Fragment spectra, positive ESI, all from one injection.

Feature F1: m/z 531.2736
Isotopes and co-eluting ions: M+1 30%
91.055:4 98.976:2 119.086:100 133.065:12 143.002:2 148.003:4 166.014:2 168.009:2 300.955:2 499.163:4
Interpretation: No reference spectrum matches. Formula candidates: C25H43N2O8S+, score 0.38. Small ions: 119.086 C9H11+. RT 6.8 min. Collision energy 40.

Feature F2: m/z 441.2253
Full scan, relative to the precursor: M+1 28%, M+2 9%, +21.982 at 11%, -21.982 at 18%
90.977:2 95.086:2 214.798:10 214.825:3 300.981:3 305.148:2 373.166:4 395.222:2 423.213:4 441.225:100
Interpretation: Best ion formula, uncertain: C24H34NaO6+. RT 7.1 min. Collision energy 40.

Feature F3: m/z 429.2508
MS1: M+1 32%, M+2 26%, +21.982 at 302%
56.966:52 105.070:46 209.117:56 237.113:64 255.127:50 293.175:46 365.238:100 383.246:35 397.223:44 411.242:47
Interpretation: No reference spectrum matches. Formula candidates: C22H38ClN2O4+, score 0.43. Losses from the precursor: H2O to 411.242, CH2O2 to 383.246. Small ions: 105.070 C8H9+. RT 6.4 min. Collision energy 40.

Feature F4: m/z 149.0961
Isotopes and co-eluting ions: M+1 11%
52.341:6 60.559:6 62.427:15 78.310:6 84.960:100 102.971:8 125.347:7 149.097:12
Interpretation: Best ion formula, uncertain: C10H13O+. Much of the strong signal is not assigned to this ion. RT 6.7 min. Collision energy 40.

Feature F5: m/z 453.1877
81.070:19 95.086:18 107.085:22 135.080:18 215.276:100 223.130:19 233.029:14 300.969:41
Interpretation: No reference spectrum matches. No formula scored well. Small ions: 107.085 C8H11+, 95.086 C7H11+, 81.070 C6H9+. The spectrum may be mixed. RT 6.9 min. Collision energy 40.

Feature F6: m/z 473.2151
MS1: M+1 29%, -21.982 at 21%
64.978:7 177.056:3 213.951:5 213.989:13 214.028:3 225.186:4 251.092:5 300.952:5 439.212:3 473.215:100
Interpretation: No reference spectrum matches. No formula scored well. RT 6.3 min. Collision energy 40.

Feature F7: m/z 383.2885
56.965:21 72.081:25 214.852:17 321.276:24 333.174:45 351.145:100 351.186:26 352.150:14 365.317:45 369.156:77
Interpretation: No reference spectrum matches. No formula scored well. Small ions: 72.081 C4H10N+. The spectrum may be mixed. RT 6.6 min. Collision energy 40.

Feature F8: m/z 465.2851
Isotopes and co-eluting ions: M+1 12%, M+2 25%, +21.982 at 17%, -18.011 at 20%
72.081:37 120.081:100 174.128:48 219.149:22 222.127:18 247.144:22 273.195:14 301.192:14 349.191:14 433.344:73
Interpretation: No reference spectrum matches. No formula scored well. Small ions: 174.128 C12H16N+, 120.081 C8H10N+, 72.081 C4H10N+. RT 7.1 min. Collision energy 40.

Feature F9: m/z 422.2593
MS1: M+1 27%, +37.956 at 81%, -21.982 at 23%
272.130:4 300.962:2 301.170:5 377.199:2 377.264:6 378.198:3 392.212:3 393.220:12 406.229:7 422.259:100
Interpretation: Best ion formula, uncertain: C29H32N3+. RT 6.4 min. Collision energy 40.
Fragment ions: 422.259 C29H32N3+ (precursor) | 406.229 C28H28N3+ loss of CH4 | 393.220 C27H27N3+• | 392.212 C27H26N3+ loss of C2H6 | 378.198 C26H24N3+ loss of C3H8 | 301.170 C21H21N2+
Possible structures for C29H32N3 [M]+ (probability): victoria blue R, CCNc1ccc(C(=C2C=CC(=[N+](C)C)C=C2)c2ccc(N(C)C)cc2)c2ccccc12 0.30 | not listed 0.70

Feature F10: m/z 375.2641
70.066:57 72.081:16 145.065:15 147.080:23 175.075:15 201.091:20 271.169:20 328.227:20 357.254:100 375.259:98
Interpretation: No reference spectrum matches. Formula candidates: C22H35N2O3+, score 0.97. The first would be C22H34N2O3 as [M+H]+. Under C22H35N2O3+: main product ions: 357.254 C22H33N2O2+, 328.227 C21H30NO2+, 271.169 C18H23O2+, 201.091 C13H13O2+, 175.075 C11H11O2+, 147.080 C10H11O+, 145.065 C10H9O+, 72.081 C4H10N+, 70.066 C4H8N+. Losses from the precursor: H2O to 357.254. The spectrum may be mixed. RT 6.3 min. Collision energy 40.

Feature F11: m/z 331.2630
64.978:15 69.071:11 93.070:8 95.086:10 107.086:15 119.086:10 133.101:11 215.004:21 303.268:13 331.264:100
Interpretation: Composition C22H35O2+; not identified further. The spectrum may be mixed. RT 7.4 min. Collision energy 40.
Fragment ions: 331.264 C22H35O2+ (precursor) | 303.268 C21H35O+ loss of CO | 133.101 C10H13+ | 119.086 C9H11+ | 107.086 C8H11+ | 95.086 C7H11+ | 93.070 C7H9+ | 69.071 C5H9+

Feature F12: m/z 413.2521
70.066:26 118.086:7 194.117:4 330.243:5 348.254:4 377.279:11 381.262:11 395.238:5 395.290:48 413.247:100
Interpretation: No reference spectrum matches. No formula scored well. Small ions: 118.086 C5H12NO2+, 70.066 C4H8N+. The spectrum may be mixed. RT 6.3 min. Collision energy 40.

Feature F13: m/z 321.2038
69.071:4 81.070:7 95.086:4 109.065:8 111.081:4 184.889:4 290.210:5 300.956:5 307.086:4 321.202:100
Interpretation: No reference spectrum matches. No formula scored well. Small ions: 111.081 C7H11O+, 109.065 C7H9O+, 95.086 C7H11+, 81.070 C6H9+, 69.071 C5H9+. The spectrum may be mixed. RT 7.0 min. Collision energy 40.

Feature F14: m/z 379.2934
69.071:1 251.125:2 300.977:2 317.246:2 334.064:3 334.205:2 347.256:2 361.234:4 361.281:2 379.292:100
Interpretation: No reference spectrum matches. No formula scored well. Small ions: 69.071 C5H9+. The spectrum may be mixed. RT 7.2 min. Collision energy 40.

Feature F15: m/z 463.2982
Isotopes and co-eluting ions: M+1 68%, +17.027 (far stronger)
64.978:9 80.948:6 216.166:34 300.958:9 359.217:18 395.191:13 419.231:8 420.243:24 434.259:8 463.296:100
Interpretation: Best ion formula, uncertain: C29H44KO2+. This ion alone may not settle the call. RT 6.9 min. Collision energy 40.

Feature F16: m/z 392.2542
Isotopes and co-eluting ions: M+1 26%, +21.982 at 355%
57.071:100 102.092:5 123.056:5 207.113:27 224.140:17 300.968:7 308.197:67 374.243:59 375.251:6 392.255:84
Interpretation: C21H34N3O4+; most likely C21H33N3O4 as [M+H]+. No structure assigned. RT 6.8 min. Collision energy 40.
Fragment ions: 392.255 C21H34N3O4+ (precursor) | 308.197 C16H26N3O3+ loss of C5H8O | 224.140 C11H18N3O2+ | 207.113 C11H15N2O2+ | 123.056 C6H7N2O+ | 102.092 C5H12NO+ | 57.071 C4H9+
Possible structures for C21H33N3O4 [M+H]+ (probability): CC(C)(C)C(=O)Nc1cc(NC(=O)C(C)(C)C)c(O)c(NC(=O)C(C)(C)C)c1 (in silico) 0.19 | not listed 0.81

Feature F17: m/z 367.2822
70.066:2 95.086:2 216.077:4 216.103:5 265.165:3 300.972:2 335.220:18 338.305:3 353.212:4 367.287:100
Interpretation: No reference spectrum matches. No formula scored well. Small ions: 95.086 C7H11+, 70.066 C4H8N+. The spectrum may be mixed. RT 7.1 min. Collision energy 40.

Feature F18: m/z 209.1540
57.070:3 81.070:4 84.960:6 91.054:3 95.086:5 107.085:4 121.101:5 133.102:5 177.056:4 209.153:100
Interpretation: Best ion formula, uncertain: C13H21O2+. The spectrum may be mixed. RT 7.2 min. Collision energy 40.
Fragment ions: 209.153 C13H21O2+ (precursor) | 133.102 C10H13+ loss of C3H8O2 | 121.101 C9H13+ loss of C4H8O2 | 107.085 C8H11+ | 95.086 C7H11+ | 91.054 C7H7+ | 81.070 C6H9+ | 57.070 C4H9+

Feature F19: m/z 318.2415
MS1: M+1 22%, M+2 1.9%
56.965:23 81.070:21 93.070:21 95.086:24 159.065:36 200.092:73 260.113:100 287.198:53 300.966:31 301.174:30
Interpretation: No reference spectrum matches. No formula scored well. Small ions: 95.086 C7H11+, 93.070 C7H9+, 81.070 C6H9+. RT 7.2 min. Collision energy 40.

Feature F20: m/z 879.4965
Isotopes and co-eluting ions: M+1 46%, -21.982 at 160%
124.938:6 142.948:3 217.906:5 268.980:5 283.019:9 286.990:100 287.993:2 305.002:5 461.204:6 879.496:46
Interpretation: Tentatively the lipid PI 36:5 (C45H77O13P, [M+Na]+). A better scan would help confirm this. RT 7.3 min. Collision energy 40.
Fragment ions: 879.496 C45H77NaO13P+ (precursor) | 283.019 C6H13NaO9P+

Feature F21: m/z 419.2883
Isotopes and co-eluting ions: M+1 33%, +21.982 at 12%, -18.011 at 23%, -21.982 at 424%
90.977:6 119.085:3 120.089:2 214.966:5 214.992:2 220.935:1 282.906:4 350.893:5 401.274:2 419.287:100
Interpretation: Best ion formula, uncertain: C22H40N2NaO4+. This ion alone may not settle the call. RT 6.8 min. Collision energy 40.

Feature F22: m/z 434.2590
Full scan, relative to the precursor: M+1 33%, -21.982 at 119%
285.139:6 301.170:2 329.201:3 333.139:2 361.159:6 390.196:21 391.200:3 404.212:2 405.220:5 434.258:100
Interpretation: C30H32N3+; most likely C30H31N3 as [M+H]+. No structure assigned. RT 6.9 min. Collision energy 40.
Fragment ions: 434.258 C30H32N3+ (precursor) | 405.220 C28H27N3+• | 404.212 C28H26N3+ loss of C2H6 | 390.196 C27H24N3+ loss of C3H8 | 333.139 C24H17N2+ | 329.201 C23H25N2+ | 301.170 C21H21N2+ | 285.139 C20H17N2+

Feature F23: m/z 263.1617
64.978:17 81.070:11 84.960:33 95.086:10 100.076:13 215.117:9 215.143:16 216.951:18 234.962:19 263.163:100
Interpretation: Best ion formula, uncertain: C14H24NaO3+. This spectrum alone may not be enough to confirm it. The spectrum may be mixed. RT 7.0 min. Collision energy 40.

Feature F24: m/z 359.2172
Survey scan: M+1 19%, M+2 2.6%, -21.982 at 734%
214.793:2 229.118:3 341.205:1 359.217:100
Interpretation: Best ion formula, uncertain: C17H31N2O6+. RT 7.2 min. Collision energy 40.

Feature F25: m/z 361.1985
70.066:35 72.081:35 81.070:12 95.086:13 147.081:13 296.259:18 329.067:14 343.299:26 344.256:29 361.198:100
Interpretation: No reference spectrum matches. No formula scored well. Small ions: 95.086 C7H11+, 81.070 C6H9+, 72.081 C4H10N+, 70.066 C4H8N+. The spectrum may be mixed. RT 6.3 min. Collision energy 40.

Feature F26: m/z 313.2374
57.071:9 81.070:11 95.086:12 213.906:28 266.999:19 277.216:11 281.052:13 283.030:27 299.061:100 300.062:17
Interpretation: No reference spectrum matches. No formula scored well. Small ions: 95.086 C7H11+, 81.070 C6H9+, 57.071 C4H9+. The spectrum may be mixed. RT 7.0 min. Collision energy 40.

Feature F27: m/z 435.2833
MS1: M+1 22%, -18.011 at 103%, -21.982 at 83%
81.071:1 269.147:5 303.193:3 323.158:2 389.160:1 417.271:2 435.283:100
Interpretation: C22H40N2NaO5+; most likely C22H40N2O5 as [M+Na]+. No structure assigned. This ion alone may not settle the call. RT 6.3 min. Collision energy 40.
Fragment ions: 435.283 C22H40N2NaO5+ (precursor) | 323.158 C14H24N2NaO5+ | 269.147 C11H22N2NaO4+ | 81.071 C6H9+

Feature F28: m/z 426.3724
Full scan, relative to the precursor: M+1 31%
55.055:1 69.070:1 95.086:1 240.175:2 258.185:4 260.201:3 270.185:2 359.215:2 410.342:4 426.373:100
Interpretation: Best ion formula, uncertain: C29H48NO+. A better scan would help confirm this. RT 6.9 min. Collision energy 40.
Fragment ions: 426.373 C29H48NO+ (precursor) | 410.342 C28H44NO+ loss of CH4 | 260.201 C17H26NO+ | 258.185 C17H24NO+ | 240.175 C17H22N+ | 95.086 C7H11+ | 69.070 C5H9+ | 55.055 C4H7+

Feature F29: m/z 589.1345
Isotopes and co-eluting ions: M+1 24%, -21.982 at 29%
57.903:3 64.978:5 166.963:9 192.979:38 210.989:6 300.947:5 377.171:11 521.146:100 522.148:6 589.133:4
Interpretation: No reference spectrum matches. Formula candidates: C29H27ClN2NaO8+, score 0.10. RT 6.8 min. Collision energy 40.

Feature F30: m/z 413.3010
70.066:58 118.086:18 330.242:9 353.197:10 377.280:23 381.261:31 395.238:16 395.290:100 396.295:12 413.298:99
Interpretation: C22H41N2O5+; most likely C22H40N2O5 as [M+H]+. No structure assigned. The spectrum may be mixed. RT 6.3 min. Collision energy 40.
Fragment ions: 413.298 C22H41N2O5+ (precursor) | 395.290 C22H39N2O4+ loss of H2O | 377.280 C22H37N2O3+ loss of 2 H2O | 330.242 C21H32NO2+ loss of CH9NO3 | 118.086 C5H12NO2+ | 70.066 C4H8N+

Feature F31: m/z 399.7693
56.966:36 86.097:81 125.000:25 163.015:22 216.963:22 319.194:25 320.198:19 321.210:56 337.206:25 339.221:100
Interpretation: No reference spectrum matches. No formula scored well. Small ions: 86.097 C5H12N+. RT 6.9 min. Collision energy 40.

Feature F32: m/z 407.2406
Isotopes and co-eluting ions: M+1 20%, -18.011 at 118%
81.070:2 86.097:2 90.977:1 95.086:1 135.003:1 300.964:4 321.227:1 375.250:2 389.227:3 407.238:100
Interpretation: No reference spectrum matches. No formula scored well. Small ions: 95.086 C7H11+, 86.097 C5H12N+, 81.070 C6H9+. RT 7.1 min. Collision energy 40.

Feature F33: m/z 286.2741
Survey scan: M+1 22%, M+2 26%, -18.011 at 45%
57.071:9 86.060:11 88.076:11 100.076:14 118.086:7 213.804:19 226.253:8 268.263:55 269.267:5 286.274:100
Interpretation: C17H36NO2+; most likely C17H35NO2 as [M+H]+. No structure assigned. RT 7.0 min. Collision energy 40.
Fragment ions: 286.274 C17H36NO2+ (precursor) | 268.263 C17H34NO+ loss of H2O | 226.253 C15H32N+ loss of C2H4O2 | 118.086 C5H12NO2+ | 100.076 C5H10NO+ | 88.076 C4H10NO+ | 86.060 C4H8NO+ | 57.071 C4H9+

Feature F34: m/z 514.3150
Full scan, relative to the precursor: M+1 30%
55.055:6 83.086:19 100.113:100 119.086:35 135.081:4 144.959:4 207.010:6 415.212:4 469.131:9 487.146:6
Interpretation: Best ion formula, uncertain: C30H44NO6+. RT 6.8 min. Collision energy 40.
Fragment ions: 415.212 C24H31O6+ loss of C6H13N | 135.081 C9H11O+ | 119.086 C9H11+ | 100.113 C6H14N+ | 83.086 C6H11+ | 55.055 C4H7+

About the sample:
Organism: Triticum aestivum
MS platform: Thermo Q Exactive HF-X Orbitrap
Strain: Zhoumai 22
Method: positive polarity, C18
Extract: 80% methanol
Material: grain
This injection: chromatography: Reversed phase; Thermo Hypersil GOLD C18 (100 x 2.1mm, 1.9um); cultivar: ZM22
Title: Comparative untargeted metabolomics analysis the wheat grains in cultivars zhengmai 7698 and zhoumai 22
